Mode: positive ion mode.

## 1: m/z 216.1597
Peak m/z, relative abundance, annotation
55.0548, 12, C4H7+
80.9481, 24, 
83.0858, 17, C6H11+
90.9767, 6, 
93.0700, 6, C7H9+
95.0857, 13, C7H11+
109.1014, 14, C8H13+
110.1048, 5, 
111.0799, 4, C7H11O+
123.0808, 6, C8H11O+
126.0918, 25, C7H12NO+
126.9369, 4, 
127.0951, 5, 
135.0810, 5, C9H11O+
137.0966, 9, C9H13O+
137.1332, 8, C10H17+
152.1438, 11, C10H18N+
154.1228, 26, C9H16NO+
155.0704, 6, 
155.1261, 21, 
172.1335, 13, C9H18NO2+
176.9723, 12, 
180.1386, 63, C11H18NO+
181.1424, 6, 
192.9782, 10, 
198.1493, 10, C11H20NO2+
199.0973, 7, 
216.1596, 100, C11H22NO3+ (precursor)
Call: Best ion formula, uncertain: C11H22NO3+. Another ion of the same compound would help confirm this. Retention 2.5 min.

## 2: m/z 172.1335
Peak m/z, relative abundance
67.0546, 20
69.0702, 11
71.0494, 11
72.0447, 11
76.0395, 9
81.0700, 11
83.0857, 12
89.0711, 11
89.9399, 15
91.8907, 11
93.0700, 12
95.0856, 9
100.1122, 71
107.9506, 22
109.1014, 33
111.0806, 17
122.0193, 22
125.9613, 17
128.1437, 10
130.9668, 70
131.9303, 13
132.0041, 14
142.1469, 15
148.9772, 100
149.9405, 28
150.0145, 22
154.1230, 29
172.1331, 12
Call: The ion is C9H18NO2+. Much of the strong signal is not assigned to this ion. Retention 2.5 min.

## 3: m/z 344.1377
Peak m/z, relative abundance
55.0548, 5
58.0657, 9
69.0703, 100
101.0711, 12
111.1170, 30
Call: Candidate ion formulas, none certain: C12H26NO8S+ (score 0.56, explains 68%). Assuming C12H26NO8S+: fragment formulas: 111.1170 C8H15+, 69.0703 C5H9+, 55.0548 C4H7+. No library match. Retention 2.7 min.

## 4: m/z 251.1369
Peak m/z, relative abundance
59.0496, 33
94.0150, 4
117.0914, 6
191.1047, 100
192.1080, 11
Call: By mass alone: 117.0914 C6H13O2+, 59.0496 C3H7O+. No confident formula. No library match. Retention 2.7 min.

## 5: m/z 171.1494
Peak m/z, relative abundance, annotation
67.0546, 17, C5H7+
69.0703, 12, C5H9+
71.0495, 10, C4H7O+
72.0447, 29, C3H6NO+
72.0811, 11, C4H10N+
83.0857, 25, C6H11+
88.9527, 37, 
89.0710, 47, C3H9N2O+
89.9399, 11, 
91.8903, 12, 
93.0700, 25, C7H9+
100.1122, 100, C6H14N+
107.0857, 15, C8H11+
107.9505, 20, 
109.1014, 14, C8H13+
111.0806, 69, C7H11O+
122.0193, 13, 
125.0964, 39, C8H13O+
125.9612, 11, 
128.1437, 12, C8H18N+
130.9668, 76, 
132.0039, 11, 
142.1467, 36, 
148.0188, 10, 
148.9773, 89, 
149.9407, 26, 
150.0144, 24, 
171.1494, 52, C9H19N2O+ (precursor)
Call: C9H19N2O+; most likely C9H18N2O as [M+H]+. No structure assigned. Retention 2.7 min.

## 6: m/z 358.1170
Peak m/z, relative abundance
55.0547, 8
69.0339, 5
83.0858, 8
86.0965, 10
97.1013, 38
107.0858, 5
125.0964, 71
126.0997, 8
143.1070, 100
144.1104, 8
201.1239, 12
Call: By mass alone: 143.1070 C8H15O2+, 125.0964 C8H13O+, 107.0858 C8H11+, 97.1013 C7H13+, 86.0965 C5H12N+, 83.0858 C6H11+, 69.0339 C4H5O+, 55.0547 C4H7+. Candidate ion formulas, none certain: C15H21ClN3O5+ (score 0.44, explains 74%). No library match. Retention 2.7 min.

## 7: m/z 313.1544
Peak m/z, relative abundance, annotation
73.0286, 7, C3H5O2+
89.0598, 21, 
107.9401, 5, 
120.0811, 100, C8H10N+
121.0843, 10, 
133.0863, 13, 
145.9494, 6, 
166.0865, 9, C9H12NO2+
205.7897, 6, 
250.1061, 6, 
Call: Likely Phe-Phe, NC(Cc1ccccc1)C(=O)NC(Cc1ccccc1)C(=O)O or a close isomer (C18H20N2O3, [M+H]+). Retention 2.7 min.
Ranked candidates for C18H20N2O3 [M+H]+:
- Phe-Phe, NC(Cc1ccccc1)C(=O)NC(Cc1ccccc1)C(=O)O, p=0.89
- not listed, p=0.11

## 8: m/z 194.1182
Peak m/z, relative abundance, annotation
58.0656, 20, C3H8N+
72.0811, 4, C4H10N+
83.9300, 5, 
85.9457, 3, 
86.0966, 3, C5H12N+
89.0598, 11, 
91.8898, 8, 
93.0700, 4, C7H9+
101.9402, 3, 
107.0495, 4, C7H7O+
107.0859, 4, C8H11+
109.9591, 3, 
125.9643, 7, 
126.1282, 4, 
126.9723, 8, 
131.9514, 8, 
133.0858, 3, 
135.0445, 51, C8H7O2+
135.1172, 13, C10H15+
136.0479, 5, 
141.9708, 5, 
149.0600, 7, C9H9O2+
149.9619, 11, 
154.9668, 4, 
167.9718, 3, 
170.9736, 6, 
172.9780, 7, 
194.1181, 100, C11H16NO2+ (precursor)
Call: Best ion formula, uncertain: C11H16NO2+. Retention 2.7 min.
Ranked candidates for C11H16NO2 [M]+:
- (3-carboxyphenyl)methyl-trimethylazanium, C[N+](C)(C)Cc1cccc(C(=O)O)c1, p=0.47
- (4-carboxyphenyl)methyl-trimethylazanium, C[N+](C)(C)Cc1ccc(C(=O)O)cc1, p=0.05
- not listed, p=0.48

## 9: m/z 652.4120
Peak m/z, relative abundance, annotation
73.0649, 4, C4H9O+
84.9446, 5, 
87.0442, 17, C4H7O2+
89.0598, 100, C4H9O2+
90.0633, 6, 
95.0185, 5, 
105.9642, 5, 
131.0710, 5, C6H11O3+
133.0864, 55, C6H13O3+
177.1121, 7, C8H17O4+
191.0588, 5, 
312.9873, 5, 
321.1281, 5, 
348.2960, 4, 
360.0637, 5, 
378.7680, 5, 
513.6101, 5, 
523.5250, 6, 
570.2777, 6, 
Call: Likely HO-PEG14-OH, OCCOCCOCCOCCOCCOCCOCCOCCOCCOCCOCCOCCOCCOCCO (C28H58O15, [M+NH4]+). Retention 2.8 min.
Ranked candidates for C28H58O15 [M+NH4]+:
- HO-PEG14-OH, OCCOCCOCCOCCOCCOCCOCCOCCOCCOCCOCCOCCOCCOCCO, p=0.83
- not listed, p=0.17

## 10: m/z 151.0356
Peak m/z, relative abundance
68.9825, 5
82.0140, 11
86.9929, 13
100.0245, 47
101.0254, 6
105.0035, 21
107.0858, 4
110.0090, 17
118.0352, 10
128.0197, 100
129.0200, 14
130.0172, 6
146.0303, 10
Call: Likely magnesium adduct ion: MgC5H7N2O2+. Retention 2.9 min.

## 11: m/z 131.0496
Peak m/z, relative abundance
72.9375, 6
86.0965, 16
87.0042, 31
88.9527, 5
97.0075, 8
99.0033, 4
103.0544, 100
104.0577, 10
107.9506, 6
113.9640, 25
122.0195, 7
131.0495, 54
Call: Neutral losses: CO to 103.0544. By mass alone: 103.0544 C8H7+. No confident formula. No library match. Retention 2.9 min.

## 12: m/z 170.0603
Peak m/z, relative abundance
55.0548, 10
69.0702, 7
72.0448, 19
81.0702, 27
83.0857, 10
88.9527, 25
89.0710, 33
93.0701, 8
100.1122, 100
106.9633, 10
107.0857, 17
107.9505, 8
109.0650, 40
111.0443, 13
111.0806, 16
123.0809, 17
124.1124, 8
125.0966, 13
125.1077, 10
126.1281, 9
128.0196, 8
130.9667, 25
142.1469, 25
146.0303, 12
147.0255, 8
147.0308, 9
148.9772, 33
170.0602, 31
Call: By mass alone: 107.0857 C8H11+, 93.0701 C7H9+, 89.0710 C3H9N2O+. No confident formula. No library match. Retention 3.0 min.

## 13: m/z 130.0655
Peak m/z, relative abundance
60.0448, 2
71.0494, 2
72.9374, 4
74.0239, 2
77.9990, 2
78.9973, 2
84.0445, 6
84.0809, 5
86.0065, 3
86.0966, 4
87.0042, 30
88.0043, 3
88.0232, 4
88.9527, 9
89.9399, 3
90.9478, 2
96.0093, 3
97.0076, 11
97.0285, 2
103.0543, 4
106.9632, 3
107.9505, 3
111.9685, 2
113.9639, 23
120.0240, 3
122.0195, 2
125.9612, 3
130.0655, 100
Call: Best ion formula, uncertain: C9H8N+. The call may need more than this one scan. Retention 3.1 min.

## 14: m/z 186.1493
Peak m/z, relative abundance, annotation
55.9349, 25, 
56.0500, 29, C3H6N+
67.0546, 27, C5H7+
69.0702, 20, C5H9+
72.0811, 15, C4H10N+
81.0701, 29, C6H9+
84.9598, 22, 
90.9477, 17, 
95.0857, 21, C7H11+
105.9349, 10, 
107.0855, 13, C8H11+
109.0650, 33, C7H9O+
109.1013, 45, C8H13+
116.9521, 18, 
116.9975, 10, 
118.9676, 21, 
119.9754, 27, 
121.1014, 10, C9H13+
123.9457, 21, 
125.0963, 13, C8H13O+
127.0758, 13, C7H11O2+
128.9511, 26, 
135.9461, 17, 
154.1228, 100, C9H16NO+
163.9404, 38, 
163.9647, 10, 
181.9511, 19, 
186.1491, 72, C10H20NO2+ (precursor)
Call: C10H20NO2+; most likely C10H19NO2 as [M+H]+. No structure assigned. Retention 3.1 min.
Ranked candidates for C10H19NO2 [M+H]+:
- Atagabalin, CC1CC(CN)(CC(=O)O)CC1C, p=0.08
- methyl 2-[1-(aminomethyl)cyclohexyl]acetate, COC(=O)CC1(CN)CCCCC1, p=0.05
- not listed, p=0.87

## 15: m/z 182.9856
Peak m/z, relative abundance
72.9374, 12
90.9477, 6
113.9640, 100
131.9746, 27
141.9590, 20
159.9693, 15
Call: Likely inorganic or metal-containing ion. Retention 3.1 min.
